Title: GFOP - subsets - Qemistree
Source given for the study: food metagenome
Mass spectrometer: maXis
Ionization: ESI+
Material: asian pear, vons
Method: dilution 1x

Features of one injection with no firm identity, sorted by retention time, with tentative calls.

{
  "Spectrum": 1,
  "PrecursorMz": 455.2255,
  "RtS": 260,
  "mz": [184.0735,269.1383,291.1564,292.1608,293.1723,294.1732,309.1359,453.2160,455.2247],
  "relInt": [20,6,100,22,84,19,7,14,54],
  "annotation": ["C9H12O4+•","C14H21O5+","C15H24NaO4+","","C15H26NaO4+","","","","C21H36NaO9+ precursor"]
}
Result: C21H36NaO9+; most likely C21H36O9 as [M+Na]+. No structure assigned. This scan alone may not settle the call. Confidence 0.91.

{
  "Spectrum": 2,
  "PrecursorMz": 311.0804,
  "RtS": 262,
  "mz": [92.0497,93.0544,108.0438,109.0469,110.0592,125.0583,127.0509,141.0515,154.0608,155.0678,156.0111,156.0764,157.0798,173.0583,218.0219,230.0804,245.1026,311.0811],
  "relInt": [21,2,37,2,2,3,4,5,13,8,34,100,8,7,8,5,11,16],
  "annotation": ["C6H6N+","","C6H6NO+","","","","C5H7N2O2+","","C6H8N3O2+","","C6H6NO2S+","C6H10N3O2+","","","C6H8N3O4S+ (loss of C6H7N)","","C12H13N4O2+ (loss of H2O2S)","C12H15N4O4S+ precursor"]
}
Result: Likely Sulfadimethoxine, COc1cc(NS(=O)(=O)c2ccc(N)cc2)nc(OC)n1 (C12H14N4O4S, [M+H]+). Likely class: Benzene and substituted derivatives. Confidence 0.79.
Chance of each structure for C12H14N4O4S [M+H]+: Sulfadimethoxine, COc1cc(NS(=O)(=O)c2ccc(N)cc2)nc(OC)n1, p=0.79 | sulphamoprine, COc1cc(OC)nc(NS(=O)(=O)c2ccc(N)cc2)n1, p=0.09 | Sulfadoxine, COc1ncnc(NS(=O)(=O)c2ccc(N)cc2)c1OC, p=0.05 | other, p=0.07

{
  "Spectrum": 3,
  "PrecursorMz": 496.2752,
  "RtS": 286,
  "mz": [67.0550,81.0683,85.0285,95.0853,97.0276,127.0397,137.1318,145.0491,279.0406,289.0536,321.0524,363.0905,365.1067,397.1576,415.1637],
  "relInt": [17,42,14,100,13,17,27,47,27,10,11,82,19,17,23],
  "annotation": ["C5H7+","","C4H5O2+","C7H11+","C5H5O2+","C6H7O3+","C10H17+","C6H9O4+","","","","","","",""]
}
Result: Ion formula probably C22H42NO11+. Confidence 0.66.
Chance of each structure for C22H38O11 [M+NH4]+: CC(C)=CCCC(C)=CCOC1OC(CO)C(OC2OC(CO)C(O)C(O)C2O)C(O)C1O, p=0.13 | C=CC(C)(CCC=C(C)C)OC1OC(CO)C(OC2OC(CO)C(O)C(O)C2O)C(O)C1O, p=0.10 | CC=CCCC=CC(C)(C)OC1OC(CO)C(OC2OC(CO)C(O)C(O)C2O)C(O)C1O, p=0.09 | CC1=C(COC2OC(COC3OC(CO)C(O)C(O)C3O)C(O)C(O)C2O)C(C)(C)CCC1, p=0.09 | Jasminoside N, CC(C)=CCCC(C)=CCOC1OC(COC2OC(CO)C(O)C(O)C2O)C(O)C(O)C1O, p=0.09 | other, p=0.50

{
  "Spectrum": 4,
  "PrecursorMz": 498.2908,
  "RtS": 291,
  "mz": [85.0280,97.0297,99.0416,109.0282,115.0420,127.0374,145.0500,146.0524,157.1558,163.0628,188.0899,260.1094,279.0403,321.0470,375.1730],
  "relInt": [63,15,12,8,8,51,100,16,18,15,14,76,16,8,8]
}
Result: C22H44NO11+; most likely C22H40O11 as [M+NH4]+. No structure assigned.

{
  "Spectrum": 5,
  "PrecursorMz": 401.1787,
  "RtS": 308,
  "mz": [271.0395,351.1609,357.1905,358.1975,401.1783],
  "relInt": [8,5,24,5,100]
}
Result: Ion formula probably C17H30NaO9+. Another ion of the same compound would help confirm this.

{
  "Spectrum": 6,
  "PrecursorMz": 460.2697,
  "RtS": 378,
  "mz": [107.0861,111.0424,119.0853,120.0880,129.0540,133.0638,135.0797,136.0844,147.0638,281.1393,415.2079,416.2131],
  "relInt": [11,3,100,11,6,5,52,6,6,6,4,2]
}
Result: Small ions: 119.0853 C9H11+, 107.0861 C8H11+. No confident formula. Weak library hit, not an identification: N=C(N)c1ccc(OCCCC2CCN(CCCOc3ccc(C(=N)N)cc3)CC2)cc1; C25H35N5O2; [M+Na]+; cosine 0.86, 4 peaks.

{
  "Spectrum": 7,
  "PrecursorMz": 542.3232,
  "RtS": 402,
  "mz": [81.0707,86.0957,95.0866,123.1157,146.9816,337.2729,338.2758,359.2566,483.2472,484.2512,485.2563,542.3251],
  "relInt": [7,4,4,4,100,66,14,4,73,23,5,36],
  "annotation": ["C6H9+","C5H12N+","","C9H15+","C2H5NaO4P+","","","","C23H41NaO7P+ (loss of C3H9N)","","","C26H50NNaO7P+ precursor"]
}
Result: C26H50NNaO7P+; most likely C26H50NO7P as [M+Na]+. No structure assigned. Likely class: Glycerophospholipids. Confidence 0.99.

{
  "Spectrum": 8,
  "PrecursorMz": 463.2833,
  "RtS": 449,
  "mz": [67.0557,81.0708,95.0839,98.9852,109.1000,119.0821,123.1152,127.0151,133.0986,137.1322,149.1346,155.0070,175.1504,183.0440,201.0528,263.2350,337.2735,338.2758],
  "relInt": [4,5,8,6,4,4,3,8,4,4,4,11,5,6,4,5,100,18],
  "annotation": ["","C6H9+","","H4O4P+","","","","C2H8O4P+","","","","","","C12H7O2+","","C18H31O+","C21H37O3+",""]
}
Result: [M+H]+ of C23H43O7P; a weak lead is CCCCCC=CCC=CCCCCCCCC(=O)OCC(O)COP(=O)(O)OCC or something close to it. Likely class: Glycerophospholipids. Confidence 0.52.
Chance of each structure for C23H43O7P [M+H]+: CCCCCC=CCC=CCCCCCCCC(=O)OCC(O)COP(=O)(O)OCC, p=0.41 | CCCCCC=CCC=CCCCCCCCC(=O)OC(CO)COP(=O)(O)OCC (in silico), p=0.05 | other, p=0.54

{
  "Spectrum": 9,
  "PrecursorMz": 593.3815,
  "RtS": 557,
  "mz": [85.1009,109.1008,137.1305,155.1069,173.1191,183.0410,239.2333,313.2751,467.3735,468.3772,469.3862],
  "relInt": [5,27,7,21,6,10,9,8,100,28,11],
  "annotation": ["C6H13+","C8H13+","","C9H15O2+","","C5H12O5P+","","C19H37O3+","C28H51O5+","","C28H53O5+"]
}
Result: C30H58O9P+; most likely C30H57O9P as [M+H]+. No structure assigned. Confidence 0.82.
Chance of each structure for C30H57O9P [M+H]+: CCCCCCCCCCCCCCCC(=O)OCC(COP(=O)(O)OCC)OC(=O)CCCCCCCC=O (in silico), p=0.20 | other, p=0.80

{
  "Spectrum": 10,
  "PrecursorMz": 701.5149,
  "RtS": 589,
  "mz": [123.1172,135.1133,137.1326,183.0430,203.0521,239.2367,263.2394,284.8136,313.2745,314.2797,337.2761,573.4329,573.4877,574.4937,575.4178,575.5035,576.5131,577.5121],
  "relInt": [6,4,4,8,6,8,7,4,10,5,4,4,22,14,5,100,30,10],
  "annotation": ["C9H15+","","C10H17+","C12H7O2+","","C16H31O+","","","C19H37O3+","","","","C37H65O4+","C37H66O4+•","","C37H67O4+","C37H68O4+•",""]
}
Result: [M+H]+ of C39H73O8P; a weak lead is 1-palmitoyl-2-linoleoyl-glycero-3-phosphoethanol, CCCCCC=CCC=CCCCCCCCC(=O)OC(COC(=O)CCCCCCCCCCCCCCC)COP(=O)(O)OCC or something close to it. Likely class: Glycerophospholipids. Confidence 0.55.
Chance of each structure for C39H73O8P [M+H]+: 1-palmitoyl-2-linoleoyl-glycero-3-phosphoethanol, CCCCCC=CCC=CCCCCCCCC(=O)OC(COC(=O)CCCCCCCCCCCCCCC)COP(=O)(O)OCC, p=0.55 | CCCCCC=CCC=CCCCCCCCC(=O)OCC(COP(=O)(O)OCC)OC(=O)CCCCCCCCCCCCCCC, p=0.13 | CCCCCC=CCC=CCCCCCCCC(=O)OC(COC(=O)C(C)CCCCCCCCCCCCC)COP(=O)(O)OCC, p=0.03 | other, p=0.29

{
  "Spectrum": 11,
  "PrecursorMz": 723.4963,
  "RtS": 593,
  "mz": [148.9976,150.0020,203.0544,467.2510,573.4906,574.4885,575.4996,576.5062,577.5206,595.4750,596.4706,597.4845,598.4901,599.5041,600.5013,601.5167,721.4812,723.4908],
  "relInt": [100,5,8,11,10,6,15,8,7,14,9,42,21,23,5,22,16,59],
  "annotation": ["C2H7NaO4P+","","","C23H41NaO6P+","C37H65O4+","","","","C37H69O4+","","","","C37H67NaO4+•","C37H68NaO4+","","C37H70NaO4+","","C39H73NaO8P+ precursor"]
}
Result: [M+Na]+ of C39H73O8P; a weak lead is CCCCCC=CCC=CCCCCCCCC(=O)OCC(COP(=O)(O)OCC)OC(=O)CCCCCCCCCCCCCCC or something close to it. Another ion of the same compound would help confirm this. Confidence 0.50.

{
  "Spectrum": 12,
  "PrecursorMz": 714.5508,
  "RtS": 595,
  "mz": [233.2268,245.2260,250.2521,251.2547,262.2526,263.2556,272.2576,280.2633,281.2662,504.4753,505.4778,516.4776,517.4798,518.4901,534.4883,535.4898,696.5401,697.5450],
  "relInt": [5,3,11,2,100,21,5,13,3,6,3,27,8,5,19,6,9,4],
  "annotation": ["C17H29+","","C17H32N+","","C18H32N+","","C16H34NO2+","C18H34NO+","","C33H62NO2+","","C34H62NO2+","","C34H64NO2+","C34H64NO3+","","C40H74NO8+ (loss of H2O)",""]
}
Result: A weak lead: HexCer 34:2;O3, C40H75NO9, [M+H]+. Confidence 0.53.

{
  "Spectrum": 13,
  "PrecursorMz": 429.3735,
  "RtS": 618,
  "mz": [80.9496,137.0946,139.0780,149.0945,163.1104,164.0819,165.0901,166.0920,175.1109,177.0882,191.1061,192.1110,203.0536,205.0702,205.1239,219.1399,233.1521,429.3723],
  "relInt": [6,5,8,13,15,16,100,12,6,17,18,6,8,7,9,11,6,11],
  "annotation": ["","C9H13O+","","","C11H15O+","C10H12O2+•","C10H13O2+","","C12H15O+","","C12H15O2+","","","","","","C15H21O2+","C29H49O2+ precursor"]
}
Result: The ion is C29H49O2+. This scan alone may not settle the call. Confidence 0.94.
Chance of each structure for C29H48O2 [M+H]+: C=C(C)CCCC(C)CCCC(C)CCCC1(C)CCc2c(C)c(O)c(C)c(C)c2O1, p=0.30 | C=C(C)C(CCC(C)CCCC(C)C)CCC1(C)CCc2c(C)c(O)c(C)c(C)c2O1, p=0.03 | other, p=0.67

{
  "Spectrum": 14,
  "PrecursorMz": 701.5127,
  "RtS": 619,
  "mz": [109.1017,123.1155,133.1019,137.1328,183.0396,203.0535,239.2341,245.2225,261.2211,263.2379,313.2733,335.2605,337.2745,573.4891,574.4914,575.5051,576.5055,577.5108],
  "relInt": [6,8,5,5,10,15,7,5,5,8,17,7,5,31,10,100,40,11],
  "annotation": ["C8H13+","C9H15+","C10H13+","C10H17+","","","","","C18H29O+","C18H31O+","C19H37O3+","","C21H37O3+","C37H65O4+","","C37H67O4+","",""]
}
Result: [M+H]+ of C39H73O8P; a weak lead is 1-palmitoyl-2-linoleoyl-glycero-3-phosphoethanol, CCCCCC=CCC=CCCCCCCCC(=O)OC(COC(=O)CCCCCCCCCCCCCCC)COP(=O)(O)OCC or something close to it. Likely class: Glycerophospholipids. Confidence 0.54.
Chance of each structure for C39H73O8P [M+H]+: 1-palmitoyl-2-linoleoyl-glycero-3-phosphoethanol, CCCCCC=CCC=CCCCCCCCC(=O)OC(COC(=O)CCCCCCCCCCCCCCC)COP(=O)(O)OCC, p=0.54 | CCCCCC=CCC=CCCCCCCCC(=O)OCC(COP(=O)(O)OCC)OC(=O)CCCCCCCCCCCCCCC, p=0.13 | CCCCCC=CCC=CCCCCCCCC(=O)OC(COC(=O)C(C)CCCCCCCCCCCCC)COP(=O)(O)OCC, p=0.03 | other, p=0.30

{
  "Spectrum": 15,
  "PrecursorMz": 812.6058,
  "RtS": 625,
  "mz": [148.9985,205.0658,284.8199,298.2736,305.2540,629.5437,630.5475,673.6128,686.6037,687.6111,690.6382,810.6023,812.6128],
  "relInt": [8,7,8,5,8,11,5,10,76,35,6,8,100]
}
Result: Ion formula probably C44H86NNaO8P+. What was isolated is the M+2 isotope of that ion. Confidence 0.51.
